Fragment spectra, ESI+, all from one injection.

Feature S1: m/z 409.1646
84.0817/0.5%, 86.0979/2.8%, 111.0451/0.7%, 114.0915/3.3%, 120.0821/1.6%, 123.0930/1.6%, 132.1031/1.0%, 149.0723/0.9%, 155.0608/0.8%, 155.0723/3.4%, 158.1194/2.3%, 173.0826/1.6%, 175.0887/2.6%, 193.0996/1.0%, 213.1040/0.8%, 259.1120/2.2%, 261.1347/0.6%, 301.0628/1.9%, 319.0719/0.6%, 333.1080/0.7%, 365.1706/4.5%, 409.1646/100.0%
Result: By mass alone: 111.0451 C6H7O2+, 84.0817 C5H10N+. Formula: undetermined. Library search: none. Retention 2.6 min.

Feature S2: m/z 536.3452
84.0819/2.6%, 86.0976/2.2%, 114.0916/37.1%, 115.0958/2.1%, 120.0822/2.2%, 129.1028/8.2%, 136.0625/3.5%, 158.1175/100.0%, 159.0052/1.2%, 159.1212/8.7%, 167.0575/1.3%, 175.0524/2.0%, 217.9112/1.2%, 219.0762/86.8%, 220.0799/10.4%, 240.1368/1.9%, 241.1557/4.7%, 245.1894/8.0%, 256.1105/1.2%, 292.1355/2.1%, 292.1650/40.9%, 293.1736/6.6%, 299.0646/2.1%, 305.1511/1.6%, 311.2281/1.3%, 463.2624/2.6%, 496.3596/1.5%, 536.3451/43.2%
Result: By mass alone: 129.1028 C6H13N2O+, 114.0916 C6H12NO+. Formula: undetermined. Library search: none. Retention 2.2 min.

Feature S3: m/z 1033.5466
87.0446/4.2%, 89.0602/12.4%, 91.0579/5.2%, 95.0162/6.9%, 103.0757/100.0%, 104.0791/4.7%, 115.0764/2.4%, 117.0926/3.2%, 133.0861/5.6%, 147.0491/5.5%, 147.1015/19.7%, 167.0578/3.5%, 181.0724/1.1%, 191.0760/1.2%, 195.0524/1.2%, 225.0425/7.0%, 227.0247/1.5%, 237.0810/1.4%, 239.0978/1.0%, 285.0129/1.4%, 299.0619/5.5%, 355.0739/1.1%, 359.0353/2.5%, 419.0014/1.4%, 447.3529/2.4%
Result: By mass alone: 103.0757 C5H11O2+, 89.0602 C4H9O2+. Formula: undetermined. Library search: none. Retention 10.3 min.

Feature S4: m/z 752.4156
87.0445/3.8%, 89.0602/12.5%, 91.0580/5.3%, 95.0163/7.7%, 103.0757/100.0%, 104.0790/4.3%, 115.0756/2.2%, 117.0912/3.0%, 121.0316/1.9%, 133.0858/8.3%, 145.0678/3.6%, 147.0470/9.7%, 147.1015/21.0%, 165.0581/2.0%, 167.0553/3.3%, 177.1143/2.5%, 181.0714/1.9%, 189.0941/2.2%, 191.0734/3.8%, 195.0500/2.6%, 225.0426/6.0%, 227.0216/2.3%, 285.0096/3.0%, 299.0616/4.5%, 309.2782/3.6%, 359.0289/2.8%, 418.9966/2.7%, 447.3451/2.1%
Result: By mass alone: 103.0757 C5H11O2+, 89.0602 C4H9O2+. Formula: undetermined. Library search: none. Retention 9.3 min.

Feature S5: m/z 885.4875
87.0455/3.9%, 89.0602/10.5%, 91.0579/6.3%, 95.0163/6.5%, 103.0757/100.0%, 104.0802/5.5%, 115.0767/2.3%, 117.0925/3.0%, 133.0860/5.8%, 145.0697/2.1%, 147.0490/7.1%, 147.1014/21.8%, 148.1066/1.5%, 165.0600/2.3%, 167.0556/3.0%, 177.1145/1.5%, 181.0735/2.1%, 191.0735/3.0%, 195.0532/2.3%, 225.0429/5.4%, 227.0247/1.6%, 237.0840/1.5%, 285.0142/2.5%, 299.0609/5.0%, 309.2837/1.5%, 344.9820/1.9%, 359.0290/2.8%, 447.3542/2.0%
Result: By mass alone: 103.0757 C5H11O2+, 89.0602 C4H9O2+. Formula: undetermined. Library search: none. Retention 10.3 min.

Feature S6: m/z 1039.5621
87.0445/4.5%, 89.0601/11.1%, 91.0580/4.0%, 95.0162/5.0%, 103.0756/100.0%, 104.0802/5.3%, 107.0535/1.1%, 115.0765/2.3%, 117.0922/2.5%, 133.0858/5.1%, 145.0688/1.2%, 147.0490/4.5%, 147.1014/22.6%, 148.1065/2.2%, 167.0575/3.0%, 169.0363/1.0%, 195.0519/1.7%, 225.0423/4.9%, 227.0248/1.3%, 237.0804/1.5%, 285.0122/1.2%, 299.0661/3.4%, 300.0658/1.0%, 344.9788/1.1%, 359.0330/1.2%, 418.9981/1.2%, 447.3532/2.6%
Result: By mass alone: 103.0756 C5H11O2+, 89.0601 C4H9O2+. Formula: undetermined. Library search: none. Retention 10.2 min.

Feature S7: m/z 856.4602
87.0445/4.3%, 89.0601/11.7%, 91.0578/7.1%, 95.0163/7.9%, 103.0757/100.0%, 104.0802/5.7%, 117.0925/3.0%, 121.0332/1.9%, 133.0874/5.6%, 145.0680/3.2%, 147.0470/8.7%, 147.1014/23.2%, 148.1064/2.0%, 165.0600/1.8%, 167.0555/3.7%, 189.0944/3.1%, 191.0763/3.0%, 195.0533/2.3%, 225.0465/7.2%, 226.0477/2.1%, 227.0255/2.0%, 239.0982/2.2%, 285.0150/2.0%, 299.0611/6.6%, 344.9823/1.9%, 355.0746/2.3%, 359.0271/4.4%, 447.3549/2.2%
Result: By mass alone: 103.0757 C5H11O2+, 89.0601 C4H9O2+. Formula: undetermined. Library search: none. Retention 10.4 min.

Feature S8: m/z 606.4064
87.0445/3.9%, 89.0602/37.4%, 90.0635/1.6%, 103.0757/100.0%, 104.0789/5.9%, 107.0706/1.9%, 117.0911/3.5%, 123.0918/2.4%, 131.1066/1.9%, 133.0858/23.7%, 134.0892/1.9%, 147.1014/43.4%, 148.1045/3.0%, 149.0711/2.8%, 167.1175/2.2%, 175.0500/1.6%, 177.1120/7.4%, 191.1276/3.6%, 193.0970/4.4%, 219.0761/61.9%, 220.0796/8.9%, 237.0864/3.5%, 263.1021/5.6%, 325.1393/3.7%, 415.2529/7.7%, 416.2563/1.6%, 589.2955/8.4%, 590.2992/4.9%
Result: C27H60NO13+; most likely C27H56O13 as [M+NH4]+. No structure assigned. Class: Organooxygen compounds. (p = 0.89). Retention 3.6 min.
Fragment ions: 415.2529 C18H39O10+; 177.1120 C8H17O4+; 147.1014 C7H15O3+; 133.0858 C6H13O3+; 103.0757 C5H11O2+; 89.0602 C4H9O2+
Possible structures for C27H56O13 [M+NH4]+ (probability): 0.30 CCOCCOCCOCCOCCOCCOCCOCCOCCOCCOCCOCCOCCOC; 0.70 something else

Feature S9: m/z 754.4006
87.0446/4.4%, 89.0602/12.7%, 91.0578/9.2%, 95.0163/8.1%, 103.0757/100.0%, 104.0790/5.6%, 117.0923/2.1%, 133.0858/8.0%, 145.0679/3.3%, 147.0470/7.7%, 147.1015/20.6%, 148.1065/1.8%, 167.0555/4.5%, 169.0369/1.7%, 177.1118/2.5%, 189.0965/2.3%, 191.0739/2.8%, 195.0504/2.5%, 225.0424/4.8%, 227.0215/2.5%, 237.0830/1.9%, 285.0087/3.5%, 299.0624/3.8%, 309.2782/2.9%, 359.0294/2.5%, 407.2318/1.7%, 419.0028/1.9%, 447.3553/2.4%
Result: By mass alone: 103.0757 C5H11O2+, 89.0602 C4H9O2+. Ranked ion formulas (unconfirmed): C35H64NO14S+ (score 0.08, explains 96%). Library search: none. Retention 9.3 min.

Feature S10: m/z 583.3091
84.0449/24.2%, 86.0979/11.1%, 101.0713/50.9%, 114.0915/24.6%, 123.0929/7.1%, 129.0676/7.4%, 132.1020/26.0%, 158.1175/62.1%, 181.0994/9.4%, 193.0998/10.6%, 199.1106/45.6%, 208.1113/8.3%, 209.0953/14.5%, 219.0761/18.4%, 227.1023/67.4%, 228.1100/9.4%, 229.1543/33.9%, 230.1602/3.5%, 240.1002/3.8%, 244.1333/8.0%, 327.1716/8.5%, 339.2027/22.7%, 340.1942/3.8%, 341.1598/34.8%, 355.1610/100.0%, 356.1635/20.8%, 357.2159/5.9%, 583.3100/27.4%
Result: By mass alone: 101.0713 C4H9N2O+, 84.0449 C4H6NO+. Commonly read as 84.0449 (glutamate or glutamine fragment), though other structures fit. Formula: undetermined. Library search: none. Retention 1.8 min.

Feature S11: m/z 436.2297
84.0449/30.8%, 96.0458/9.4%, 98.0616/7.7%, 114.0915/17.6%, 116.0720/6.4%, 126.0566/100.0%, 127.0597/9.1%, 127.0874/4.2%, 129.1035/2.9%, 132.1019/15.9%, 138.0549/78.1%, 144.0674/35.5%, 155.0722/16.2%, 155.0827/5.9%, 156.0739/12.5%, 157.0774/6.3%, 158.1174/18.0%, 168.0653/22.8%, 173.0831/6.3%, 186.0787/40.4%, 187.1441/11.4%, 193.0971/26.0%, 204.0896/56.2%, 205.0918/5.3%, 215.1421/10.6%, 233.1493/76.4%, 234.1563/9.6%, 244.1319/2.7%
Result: C18H34N3O9+; most likely C18H33N3O9 as [M+H]+. No structure assigned. (p = 0.96). Retention 0.7 min.
Fragment ions: 233.1493 C10H21N2O4+; 215.1421 C13H17N3+•; 204.0896 C11H12N2O2+•; 193.0971 C10H13N2O2+; 187.1441 C9H19N2O2+; 186.0787 C11H10N2O+•; 168.0653 C8H10NO3+; 158.1174 C8H16NO2+; 138.0549 C7H8NO2+; 132.1019 C6H14NO2+; 127.0874 C6H11N2O+; 114.0915 C6H12NO+; 84.0449 C4H6NO+
Possible structures for C18H33N3O9 [M+H]+ (probability): 0.10 CC(=O)NC1C(OC(C)C(N)C(=O)NC(CC(C)C)C(=O)O)OC(CO)C(O)C1O (in silico); 0.06 CCC(C)C(NC(=O)C(N)C(C)OC1OC(CO)C(O)C(O)C1NC(C)=O)C(=O)O (in silico); 0.84 something else

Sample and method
Organism or sample type: Homo sapiens
Instrument: Q Exactive
Preparation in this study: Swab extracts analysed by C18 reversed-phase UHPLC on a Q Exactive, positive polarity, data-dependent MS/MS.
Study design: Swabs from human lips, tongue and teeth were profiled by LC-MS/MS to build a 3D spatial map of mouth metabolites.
Material: mouth swab
Method: C18 RP-UHPLC, Q Exactive, positive mode
Data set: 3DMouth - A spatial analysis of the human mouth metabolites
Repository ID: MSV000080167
